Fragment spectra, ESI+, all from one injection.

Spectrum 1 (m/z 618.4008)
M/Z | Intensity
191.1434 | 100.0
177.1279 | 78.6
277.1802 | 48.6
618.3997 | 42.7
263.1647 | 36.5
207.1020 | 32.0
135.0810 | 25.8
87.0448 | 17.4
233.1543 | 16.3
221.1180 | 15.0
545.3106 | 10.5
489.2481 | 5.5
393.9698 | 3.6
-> C35H56NO8+; most likely C35H52O8 as [M+NH4]+. No structure assigned. Likely class: Benzene and substituted derivatives. Estimated probability 0.92. Observed at 904 s.
Annotated peaks: 618.3997 C35H56NO8+ precursor; 545.3106 C31H45O8+ (C4H11N lost); 489.2481 C27H37O8+ (C8H19N lost); 277.1802 C17H25O3+; 263.1647 C16H23O3+; 233.1543 C15H21O2+; 221.1180 C13H17O3+; 207.1020 C12H15O3+; 191.1434 C13H19O+; 177.1279 C12H17O+; 135.0810 C9H11O+; 87.0448 C4H7O2+
Chance of each structure for C35H52O8 [M+NH4]+: 0.06 COc1c(C)cc(CCC(=O)OCCOCCOCCOC(=O)CCc2cc(C)c(O)c(C(C)(C)C)c2)cc1C(C)(C)C; 0.05 CCC(C)(C)c1cc(CCC(=O)OCCOCCOCCOC(=O)CCc2cc(C)c(O)c(C(C)(C)C)c2)cc(C)c1O (in silico); 0.03 Cc1cc(CCC(=O)OCCOCCOCCOC(=O)CCc2cc(C(C)(C)C)c(O)c(C)c2C)cc(C(C)(C)C)c1O (in silico); 0.86 other

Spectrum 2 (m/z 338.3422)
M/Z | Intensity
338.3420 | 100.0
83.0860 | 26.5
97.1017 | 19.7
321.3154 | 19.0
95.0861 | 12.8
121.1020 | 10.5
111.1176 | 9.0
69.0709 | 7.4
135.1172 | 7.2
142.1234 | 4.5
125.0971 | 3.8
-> A weak lead: FA 22:1 amide, C22H43NO, [M+H]+. Estimated probability 0.53. Observed at 927 s.
Annotated peaks: 338.3420 C22H44NO+ precursor; 321.3154 C22H41O+ (NH3 lost); 142.1234 C8H16NO+ (C14H28 lost); 135.1172 C10H15+; 125.0971 C8H13O+; 121.1020 C9H13+; 111.1176 C8H15+; 97.1017 C7H13+; 95.0861 C7H11+; 83.0860 C6H11+; 69.0709 C5H9+

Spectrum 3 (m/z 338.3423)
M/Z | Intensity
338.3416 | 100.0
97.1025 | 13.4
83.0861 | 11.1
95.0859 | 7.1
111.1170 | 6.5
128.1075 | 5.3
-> C22H44NO+; most likely C22H43NO as [M+H]+. No structure assigned. Estimated probability 0.77. Observed at 897 s.
Annotated peaks: 338.3416 C22H44NO+ precursor; 128.1075 C7H14NO+; 111.1170 C8H15+; 95.0859 C7H11+; 83.0861 C6H11+

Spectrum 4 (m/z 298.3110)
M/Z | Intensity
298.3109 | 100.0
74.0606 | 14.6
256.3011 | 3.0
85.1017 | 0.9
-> C19H40NO+; most likely C19H39NO as [M+H]+. No structure assigned. Estimated probability 0.76. Observed at 1018 s.
Annotated peaks: 298.3109 C19H40NO+ precursor; 256.3011 C17H38N+ (C2H2O lost); 85.1017 C6H13+; 74.0606 C3H8NO+

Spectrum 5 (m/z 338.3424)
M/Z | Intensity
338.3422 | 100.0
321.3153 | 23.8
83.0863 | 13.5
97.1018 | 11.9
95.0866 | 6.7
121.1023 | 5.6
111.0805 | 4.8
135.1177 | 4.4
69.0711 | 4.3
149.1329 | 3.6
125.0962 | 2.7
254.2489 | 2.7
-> A weak lead: FA 22:1 amide, C22H43NO, [M+H]+. Estimated probability 0.54. Observed at 1004 s.
Annotated peaks: 338.3422 C22H44NO+ precursor; 321.3153 C22H41O+ (NH3 lost); 254.2489 C16H32NO+ (C6H12 lost); 149.1329 C11H17+ (C11H27NO lost); 135.1177 C10H15+; 125.0962 C8H13O+; 121.1023 C9H13+; 111.0805 C7H11O+; 97.1018 C7H13+; 95.0866 C7H11+; 83.0863 C6H11+; 69.0711 C5H9+

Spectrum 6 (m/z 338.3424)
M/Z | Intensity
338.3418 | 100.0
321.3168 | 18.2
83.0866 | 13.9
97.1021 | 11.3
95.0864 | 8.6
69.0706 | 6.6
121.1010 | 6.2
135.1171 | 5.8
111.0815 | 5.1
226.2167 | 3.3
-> A weak lead: FA 22:1 amide, C22H43NO, [M+H]+. Estimated probability 0.53. Observed at 1020 s.
Annotated peaks: 338.3418 C22H44NO+ precursor; 321.3168 C22H41O+ (NH3 lost); 226.2167 C14H28NO+ (C8H16 lost); 135.1171 C10H15+; 121.1010 C9H13+; 111.0815 C7H11O+; 97.1021 C7H13+; 95.0864 C7H11+; 83.0866 C6H11+; 69.0706 C5H9+

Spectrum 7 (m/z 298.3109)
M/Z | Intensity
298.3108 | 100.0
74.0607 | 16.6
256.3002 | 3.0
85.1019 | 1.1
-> C19H40NO+; most likely C19H39NO as [M+H]+. No structure assigned. Estimated probability 0.76. Observed at 1017 s.
Annotated peaks: 298.3108 C19H40NO+ precursor; 256.3002 C17H38N+ (C2H2O lost); 85.1019 C6H13+; 74.0607 C3H8NO+

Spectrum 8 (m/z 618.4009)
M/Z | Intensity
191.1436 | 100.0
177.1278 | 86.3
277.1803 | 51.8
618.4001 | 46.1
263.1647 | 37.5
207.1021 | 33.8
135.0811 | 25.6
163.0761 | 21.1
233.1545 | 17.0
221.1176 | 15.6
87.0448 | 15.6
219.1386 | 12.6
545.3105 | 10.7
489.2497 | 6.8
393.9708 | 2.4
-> C35H56NO8+; most likely C35H52O8 as [M+NH4]+. No structure assigned. Estimated probability 0.93. Observed at 905 s.
Annotated peaks: 618.4001 C35H56NO8+ precursor; 545.3105 C31H45O8+ (C4H11N lost); 489.2497 C27H37O8+ (C8H19N lost); 277.1803 C17H25O3+; 263.1647 C16H23O3+; 233.1545 C15H21O2+; 221.1176 C13H17O3+; 219.1386 C14H19O2+; 207.1021 C12H15O3+; 191.1436 C13H19O+; 177.1278 C12H17O+; 163.0761 C10H11O2+; 135.0811 C9H11O+; 87.0448 C4H7O2+
Chance of each structure for C35H52O8 [M+NH4]+: 0.06 COc1c(C)cc(CCC(=O)OCCOCCOCCOC(=O)CCc2cc(C)c(O)c(C(C)(C)C)c2)cc1C(C)(C)C; 0.05 CCC(C)(C)c1cc(CCC(=O)OCCOCCOCCOC(=O)CCc2cc(C)c(O)c(C(C)(C)C)c2)cc(C)c1O (in silico); 0.03 Cc1cc(CCC(=O)OCCOCCOCCOC(=O)CCc2cc(C(C)(C)C)c(O)c(C)c2C)cc(C(C)(C)C)c1O (in silico); 0.86 other

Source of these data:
Acquired on: impact II
Run type: blank
Project: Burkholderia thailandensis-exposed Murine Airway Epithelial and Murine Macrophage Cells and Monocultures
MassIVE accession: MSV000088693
